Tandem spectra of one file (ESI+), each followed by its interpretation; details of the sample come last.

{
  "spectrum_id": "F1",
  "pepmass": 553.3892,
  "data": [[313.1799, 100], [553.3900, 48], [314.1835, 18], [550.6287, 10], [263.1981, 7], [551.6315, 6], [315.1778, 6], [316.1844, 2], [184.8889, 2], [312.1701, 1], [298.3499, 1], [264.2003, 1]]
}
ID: C30H58NaO5S+; most likely C30H58O5S as [M+Na]+. No structure assigned. (p = 0.70). Eluted at 9.8 min.
Candidates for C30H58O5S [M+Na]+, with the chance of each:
  Didodecyl 3,3'-sulphinylbispropionate, CCCCCCCCCCCCOC(=O)CC[S+]([O-])CCC(=O)OCCCCCCCCCCCC (0.37)
  none of these (0.63)

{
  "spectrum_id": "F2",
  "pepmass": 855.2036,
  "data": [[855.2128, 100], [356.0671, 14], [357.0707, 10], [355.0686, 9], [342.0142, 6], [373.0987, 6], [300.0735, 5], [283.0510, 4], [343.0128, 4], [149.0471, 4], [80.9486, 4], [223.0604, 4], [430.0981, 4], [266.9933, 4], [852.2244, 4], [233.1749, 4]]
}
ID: Reads as siloxane background ion. This scan alone may not settle the call. (p = 0.93). Eluted at 10.2 min.

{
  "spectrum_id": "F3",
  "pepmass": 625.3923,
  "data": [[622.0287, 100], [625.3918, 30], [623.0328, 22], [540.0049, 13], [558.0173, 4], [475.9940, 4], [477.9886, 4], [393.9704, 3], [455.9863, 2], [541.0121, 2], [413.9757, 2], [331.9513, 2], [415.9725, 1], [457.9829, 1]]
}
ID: Ion formula probably C32H58NaO10+. This ion alone may not settle the call. Much of the strong signal is not assigned to this ion. Eluted at 10.1 min.

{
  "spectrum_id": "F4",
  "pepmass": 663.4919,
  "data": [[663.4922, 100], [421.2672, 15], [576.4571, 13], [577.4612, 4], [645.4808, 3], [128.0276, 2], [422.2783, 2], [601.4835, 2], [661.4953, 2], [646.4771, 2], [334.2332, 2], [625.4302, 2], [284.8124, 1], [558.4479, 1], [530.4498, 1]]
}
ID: Tentatively Topostin D (D640), CCCCCCCCCCCCCC(CC(=O)NCC(=O)NC(CO)C(=O)O)OC(=O)CCCCCCCCCCCC(C)C or a related isomer (C36H68N2O7, [M+Na]+). Class: Carboxylic acids and derivatives. (p = 0.52). Eluted at 9.8 min.
Candidates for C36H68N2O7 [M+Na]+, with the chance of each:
  CC(C)CCCCCCCCCCCC(=O)OC(CCCCCCCCCCC(C)C)CC(=O)NCC(=O)NC(CO)C(=O)O (0.30)
  Topostin D (D640), CCCCCCCCCCCCCC(CC(=O)NCC(=O)NC(CO)C(=O)O)OC(=O)CCCCCCCCCCCC(C)C (0.11)
  NAGlySer 15:0/16:0, CCCCCCCCCCCCCCC(=O)OC(CCCCCCCC)CCCCCCC(=O)NCC(=O)NC(CO)C(=O)O (0.04)
  CC(C)CCCCCCCCCCCC(CC(=O)NCC(=O)NC(CO)C(=O)O)OC(=O)CCCCCCCCCCC(C)C (in silico) (0.03)
  none of these (0.52)
Peak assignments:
  421.2672 = C21H38N2NaO5+
  601.4835 = C35H66N2NaO4+ loss of CH2O3
  645.4808 = C36H66N2NaO6+ loss of H2O
  663.4922 = C36H68N2NaO7+ precursor

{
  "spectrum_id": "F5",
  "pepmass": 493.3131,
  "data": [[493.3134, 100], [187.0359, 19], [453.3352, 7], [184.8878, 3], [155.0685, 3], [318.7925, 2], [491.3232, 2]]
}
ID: Tentatively CC(C)(C)CC(C)(C)c1ccc(OCCOCCOCCOCCOCCOCCO)cc1 (C26H46O7, [M+Na]+). This ion alone may not settle the call. (p = 0.56). Eluted at 9.9 min.
Peak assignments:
  155.0685 = C8H11O3+
  493.3134 = C26H46NaO7+ precursor

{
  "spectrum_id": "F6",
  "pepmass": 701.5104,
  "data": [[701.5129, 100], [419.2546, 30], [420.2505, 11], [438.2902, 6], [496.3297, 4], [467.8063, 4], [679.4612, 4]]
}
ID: Ion formula probably C44H70NaO5+. This scan alone may not settle the call. (p = 0.70). Eluted at 10.8 min.

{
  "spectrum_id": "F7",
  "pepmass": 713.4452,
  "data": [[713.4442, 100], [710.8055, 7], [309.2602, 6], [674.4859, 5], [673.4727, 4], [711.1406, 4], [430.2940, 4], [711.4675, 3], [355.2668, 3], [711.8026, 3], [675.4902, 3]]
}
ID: Ion formula probably C36H66NaO12+. This ion alone may not settle the call. Eluted at 10.4 min.

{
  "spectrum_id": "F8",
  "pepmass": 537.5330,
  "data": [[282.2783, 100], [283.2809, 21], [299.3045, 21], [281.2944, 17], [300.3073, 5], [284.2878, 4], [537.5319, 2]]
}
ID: Tentatively N-[2-(hexadecanoylamino)ethyl]hexadecanamide, CCCCCCCCCCCCCCCC(=O)NCCNC(=O)CCCCCCCCCCCCCCC or a related isomer (C34H68N2O2, [M+H]+). (p = 0.68). Eluted at 11.3 min.
Candidates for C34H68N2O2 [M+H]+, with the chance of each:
  N-[2-(hexadecanoylamino)ethyl]hexadecanamide, CCCCCCCCCCCCCCCC(=O)NCCNC(=O)CCCCCCCCCCCCCCC (0.68)
  none of these (0.32)
Peak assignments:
  281.2944 = C18H37N2+
  282.2783 = C18H36NO+
  299.3045 = C18H39N2O+
  537.5319 = C34H69N2O2+ precursor

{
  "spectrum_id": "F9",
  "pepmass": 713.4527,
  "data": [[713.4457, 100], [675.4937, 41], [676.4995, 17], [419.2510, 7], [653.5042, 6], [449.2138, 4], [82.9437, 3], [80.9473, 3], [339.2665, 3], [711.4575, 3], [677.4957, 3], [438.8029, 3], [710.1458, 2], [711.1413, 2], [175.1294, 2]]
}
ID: Ion formula probably C37H62N4NaO8+. This scan alone may not settle the call. Eluted at 10.8 min.

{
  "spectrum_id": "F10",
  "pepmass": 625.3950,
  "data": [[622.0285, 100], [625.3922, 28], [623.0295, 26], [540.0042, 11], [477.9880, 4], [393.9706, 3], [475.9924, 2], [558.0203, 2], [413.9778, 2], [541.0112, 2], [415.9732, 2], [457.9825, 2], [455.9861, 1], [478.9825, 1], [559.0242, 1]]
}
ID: Ion formula probably C34H57O10+. The call may need more than this one scan. Much of the strong signal is not assigned to this ion. Eluted at 10.1 min.

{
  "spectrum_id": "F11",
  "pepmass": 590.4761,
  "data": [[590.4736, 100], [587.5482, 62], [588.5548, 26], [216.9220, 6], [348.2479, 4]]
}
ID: Ion formula probably C34H65NNaO5+. Eluted at 10.4 min.

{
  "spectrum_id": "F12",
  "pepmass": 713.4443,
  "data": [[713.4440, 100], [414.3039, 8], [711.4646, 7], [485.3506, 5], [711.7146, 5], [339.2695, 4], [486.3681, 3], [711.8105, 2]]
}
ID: Ion formula probably C36H66NaO12+. This ion alone may not settle the call. Eluted at 10.3 min.

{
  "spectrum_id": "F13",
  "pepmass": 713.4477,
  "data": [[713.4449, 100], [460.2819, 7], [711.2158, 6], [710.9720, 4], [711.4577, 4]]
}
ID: Ion formula probably C37H62N4NaO8+. This scan alone may not settle the call. Eluted at 11.0 min.

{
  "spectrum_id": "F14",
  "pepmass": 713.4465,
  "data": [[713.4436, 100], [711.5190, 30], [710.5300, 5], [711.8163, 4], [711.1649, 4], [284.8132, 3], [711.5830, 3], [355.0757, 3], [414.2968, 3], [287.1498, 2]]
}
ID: Ion formula probably C36H66NaO12+. This ion alone may not settle the call. Eluted at 10.1 min.

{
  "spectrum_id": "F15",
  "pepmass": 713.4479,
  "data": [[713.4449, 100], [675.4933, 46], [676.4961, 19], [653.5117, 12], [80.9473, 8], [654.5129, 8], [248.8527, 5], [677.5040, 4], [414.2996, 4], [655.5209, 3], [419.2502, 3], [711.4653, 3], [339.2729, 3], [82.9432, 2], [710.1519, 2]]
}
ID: Ion formula probably C37H62N4NaO8+. This scan alone may not settle the call. Eluted at 10.8 min.

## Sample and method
Organism or sample type: Homo sapiens
Acquired on: maXis
Preparation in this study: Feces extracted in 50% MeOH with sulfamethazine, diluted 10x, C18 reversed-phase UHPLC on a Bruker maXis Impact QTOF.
This injection: method: C18 RP-UHPLC, Bruker maXis Impact; material: feces; clinical group: HIV infection with opioid and methamphetamine addiction; treatment: with buffer; extract: 50% methanol
Dataset: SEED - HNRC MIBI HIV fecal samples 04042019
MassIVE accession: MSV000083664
